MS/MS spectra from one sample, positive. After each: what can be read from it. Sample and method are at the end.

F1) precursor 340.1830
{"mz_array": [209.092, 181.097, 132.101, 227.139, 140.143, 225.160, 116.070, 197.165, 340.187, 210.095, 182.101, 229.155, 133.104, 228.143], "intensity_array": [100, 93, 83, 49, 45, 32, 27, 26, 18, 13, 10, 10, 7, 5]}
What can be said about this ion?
Best ion formula, uncertain: C16H26N3O5+. A better scan would help confirm this. (p = 0.67). Observed at 258 s.
Fragment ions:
116.070: C5H10NO2+
132.101: C6H14NO2+
140.143: C9H18N+
181.097: C9H13N2O2+
197.165: C11H21N2O+
209.092: C10H13N2O3+
225.160: C12H21N2O2+
227.139: C11H19N2O3+
229.155: C11H21N2O3+
340.187: C16H26N3O5+ (precursor)

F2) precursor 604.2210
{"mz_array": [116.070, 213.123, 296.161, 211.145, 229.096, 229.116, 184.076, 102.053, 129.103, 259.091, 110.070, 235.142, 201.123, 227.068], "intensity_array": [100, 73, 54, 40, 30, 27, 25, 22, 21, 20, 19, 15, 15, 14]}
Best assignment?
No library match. No confident formula. Small ions: 116.070 C5H10NO2+, 102.053 C4H8NO2+. Observed at 259 s.

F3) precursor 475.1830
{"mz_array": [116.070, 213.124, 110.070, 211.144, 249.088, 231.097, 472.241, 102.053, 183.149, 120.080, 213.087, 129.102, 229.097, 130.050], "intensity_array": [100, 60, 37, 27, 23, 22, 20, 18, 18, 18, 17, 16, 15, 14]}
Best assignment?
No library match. No confident formula. Small ions: 116.070 C5H10NO2+, 102.053 C4H8NO2+. Observed at 260 s.

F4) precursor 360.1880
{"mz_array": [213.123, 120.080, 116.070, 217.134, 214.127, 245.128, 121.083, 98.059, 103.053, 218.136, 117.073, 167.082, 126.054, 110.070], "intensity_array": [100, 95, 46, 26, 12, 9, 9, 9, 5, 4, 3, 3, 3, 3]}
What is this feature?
Likely Phe-Pro-Pro, NC(Cc1ccccc1)C(=O)N1CCCC1C(=O)N1CCCC1C(=O)O or a close isomer (C19H25N3O4, [M+H]+). (p = 0.76). Observed at 262 s.
Fragment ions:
98.059: C5H8NO+
103.053: C8H7+
116.070: C5H10NO2+
120.080: C8H10N+
213.123: C10H17N2O3+
217.134: C13H17N2O+
245.128: C14H17N2O2+
Candidates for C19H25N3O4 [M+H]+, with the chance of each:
Phe-Pro-Pro, NC(Cc1ccccc1)C(=O)N1CCCC1C(=O)N1CCCC1C(=O)O 0.76
other 0.24

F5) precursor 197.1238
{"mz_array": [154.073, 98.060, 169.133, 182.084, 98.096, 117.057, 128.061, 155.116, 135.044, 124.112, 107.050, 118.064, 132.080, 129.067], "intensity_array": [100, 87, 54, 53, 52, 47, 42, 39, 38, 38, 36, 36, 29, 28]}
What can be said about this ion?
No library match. No confident formula. Small ions: 98.096 C6H12N+. Observed at 263 s.

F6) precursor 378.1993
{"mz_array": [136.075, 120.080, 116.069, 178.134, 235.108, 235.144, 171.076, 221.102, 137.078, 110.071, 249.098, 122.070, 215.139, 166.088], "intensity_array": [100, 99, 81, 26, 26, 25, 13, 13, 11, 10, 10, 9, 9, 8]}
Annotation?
Tentatively Tyr-Val-Pro, CC(C)C(NC(=O)C(N)Cc1ccc(O)cc1)C(=O)N1CCCC1C(=O)O or a related isomer (C19H27N3O5, [M+H]+). (p = 0.51). Observed at 264 s.
Fragment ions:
110.071: C5H8N3+
116.069: C5H10NO2+
120.080: C8H10N+
122.070: C6H8N3+
136.075: C8H10NO+
171.076: C7H11N2O3+
215.139: C10H19N2O3+
Candidates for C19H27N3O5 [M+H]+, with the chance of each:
Tyr-Val-Pro, CC(C)C(NC(=O)C(N)Cc1ccc(O)cc1)C(=O)N1CCCC1C(=O)O 0.17
Val-Tyr-Pro, CC(C)C(N)C(=O)NC(Cc1ccc(O)cc1)C(=O)N1CCCC1C(=O)O 0.05
other 0.78

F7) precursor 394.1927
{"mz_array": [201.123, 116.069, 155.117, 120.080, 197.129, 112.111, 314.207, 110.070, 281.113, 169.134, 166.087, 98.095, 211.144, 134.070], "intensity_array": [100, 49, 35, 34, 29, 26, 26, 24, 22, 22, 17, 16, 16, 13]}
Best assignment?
Best ion formula, uncertain: C19H28N3O6+. (p = 0.54). Observed at 264 s.
Fragment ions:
98.095: C6H12N+
110.070: C5H8N3+
112.111: C7H14N+
116.069: C5H10NO2+
120.080: C8H10N+
134.070: C7H8N3+
155.117: C8H15N2O+
166.087: C9H12NO2+
169.134: C9H17N2O+
201.123: C9H17N2O3+
211.144: C11H19N2O2+

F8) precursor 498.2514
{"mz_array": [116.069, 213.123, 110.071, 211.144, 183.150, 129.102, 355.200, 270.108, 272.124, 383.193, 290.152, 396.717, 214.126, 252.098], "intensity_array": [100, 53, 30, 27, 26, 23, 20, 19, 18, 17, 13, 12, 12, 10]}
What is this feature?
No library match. No confident formula. Small ions: 116.069 C5H10NO2+. Observed at 265 s.

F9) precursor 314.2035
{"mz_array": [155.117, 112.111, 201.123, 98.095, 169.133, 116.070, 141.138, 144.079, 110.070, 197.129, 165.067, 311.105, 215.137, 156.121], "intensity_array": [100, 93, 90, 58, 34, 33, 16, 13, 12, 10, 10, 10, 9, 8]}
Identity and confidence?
Ion formula C15H28N3O4+; adduct and structure open. A better scan would help confirm this. (p = 0.97). Observed at 267 s.
Fragment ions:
98.095: C6H12N+
110.070: C5H8N3+
112.111: C7H14N+
116.070: C5H10NO2+
141.138: C8H17N2+
144.079: C10H10N+
155.117: C8H15N2O+
165.067: C8H9N2O2+
169.133: C9H17N2O+
197.129: C10H17N2O2+
201.123: C9H17N2O3+
215.137: C10H19N2O3+ loss of C5H9NO

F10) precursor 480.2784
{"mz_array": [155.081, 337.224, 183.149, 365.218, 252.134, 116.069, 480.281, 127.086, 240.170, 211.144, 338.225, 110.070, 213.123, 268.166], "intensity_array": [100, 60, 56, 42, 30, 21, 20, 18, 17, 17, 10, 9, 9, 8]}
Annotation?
Tentatively CCC(C)C(NC(=O)C1CCCN1C(=O)CNC(=O)C1CCCN1)C(=O)N1CCCC1C(=O)O or a related isomer (C23H37N5O6, [M+H]+). Likely class: Polypeptides. (p = 0.52). Observed at 267 s.
Fragment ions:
110.070: C5H8N3+
116.069: C5H10NO2+
127.086: C6H11N2O+
155.081: C7H11N2O2+
183.149: C10H19N2O+
211.144: C11H19N2O2+
213.123: C10H17N2O3+
365.218: C18H29N4O4+
480.281: C23H38N5O6+ (precursor)
Candidates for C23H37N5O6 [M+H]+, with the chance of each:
CCC(C)C(NC(=O)C1CCCN1C(=O)CNC(=O)C1CCCN1)C(=O)N1CCCC1C(=O)O 0.35
CC(C)CC(NC(=O)C1CCCN1C(=O)CNC(=O)C1CCCN1)C(=O)N1CCCC1C(=O)O (in silico) 0.04
other 0.61

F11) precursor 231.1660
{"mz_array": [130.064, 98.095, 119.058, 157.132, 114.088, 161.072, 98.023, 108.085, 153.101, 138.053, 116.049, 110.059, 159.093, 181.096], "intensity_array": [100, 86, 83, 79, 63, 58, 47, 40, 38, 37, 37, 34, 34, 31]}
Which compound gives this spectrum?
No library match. No confident formula. Observed at 268 s.

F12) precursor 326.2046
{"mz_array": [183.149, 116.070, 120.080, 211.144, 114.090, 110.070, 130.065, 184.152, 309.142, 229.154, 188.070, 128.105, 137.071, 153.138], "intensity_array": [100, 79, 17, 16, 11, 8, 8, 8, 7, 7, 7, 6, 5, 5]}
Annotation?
C16H28N3O4+; most likely C16H27N3O4 as [M+H]+. No structure assigned. (p = 0.80). Observed at 269 s.
Fragment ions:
110.070: C5H8N3+
114.090: C6H12NO+
116.070: C5H10NO2+
120.080: C8H10N+
128.105: C7H14NO+
130.065: C9H8N+
137.071: C7H9N2O+
153.138: C9H17N2+
183.149: C10H19N2O+
211.144: C11H19N2O2+
229.154: C11H21N2O3+ loss of C5H7NO

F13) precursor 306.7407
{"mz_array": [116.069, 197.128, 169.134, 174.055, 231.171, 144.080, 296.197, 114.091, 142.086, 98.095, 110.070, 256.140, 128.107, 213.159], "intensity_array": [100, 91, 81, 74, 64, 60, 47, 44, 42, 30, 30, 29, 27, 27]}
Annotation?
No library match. No confident formula. Small ions: 98.095 C6H12N+. Observed at 273 s.

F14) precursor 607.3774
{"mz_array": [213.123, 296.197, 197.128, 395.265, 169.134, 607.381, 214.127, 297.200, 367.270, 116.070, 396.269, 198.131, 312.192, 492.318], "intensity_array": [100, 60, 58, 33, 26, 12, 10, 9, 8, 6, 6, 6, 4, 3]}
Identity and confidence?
Tentatively CC(C)C(NC(=O)C1CCCN1)C(=O)NC(C(=O)NC(C(=O)N1CCCC1C(=O)N1CCCC1C(=O)O)C(C)C)C(C)C or a related isomer (C30H50N6O7, [M+H]+). Likely class: Polypeptides. (p = 0.65). Observed at 275 s.
Fragment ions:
116.070: C5H10NO2+
169.134: C9H17N2O+
197.128: C10H17N2O2+
213.123: C10H17N2O3+
607.381: C30H51N6O7+ (precursor)
Candidates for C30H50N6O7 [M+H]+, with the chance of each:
CC(C)C(NC(=O)C1CCCN1)C(=O)NC(C(=O)NC(C(=O)N1CCCC1C(=O)N1CCCC1C(=O)O)C(C)C)C(C)C 0.65
CC(C)C(N)C(=O)N1CCCC1C(=O)NC(C(=O)NC(C(=O)N1CCCC1C(=O)N1CCCC1C(=O)O)C(C)C)C(C)C (in silico) 0.04
other 0.31

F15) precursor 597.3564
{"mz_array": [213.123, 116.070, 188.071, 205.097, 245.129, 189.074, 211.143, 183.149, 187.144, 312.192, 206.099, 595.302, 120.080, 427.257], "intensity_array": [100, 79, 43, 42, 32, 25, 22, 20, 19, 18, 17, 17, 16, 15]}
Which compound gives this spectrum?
C28H49N6O8+; most likely C28H48N6O8 as [M+H]+. No structure assigned. Likely class: Polypeptides. A better scan would help confirm this. (p = 0.86). Observed at 276 s.
Fragment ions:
116.070: C5H10NO2+
120.080: C8H10N+
183.149: C10H19N2O+
187.144: C9H19N2O2+
188.071: C11H10NO2+
205.097: C11H13N2O2+
211.143: C11H19N2O2+
213.123: C10H17N2O3+

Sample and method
Source: Photorhabdus or Xenorhabdus
MS platform: impact
Preparation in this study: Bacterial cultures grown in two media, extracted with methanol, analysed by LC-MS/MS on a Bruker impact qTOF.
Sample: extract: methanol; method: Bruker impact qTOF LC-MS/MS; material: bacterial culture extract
Project: PhotoXeno Thai screen
Accession: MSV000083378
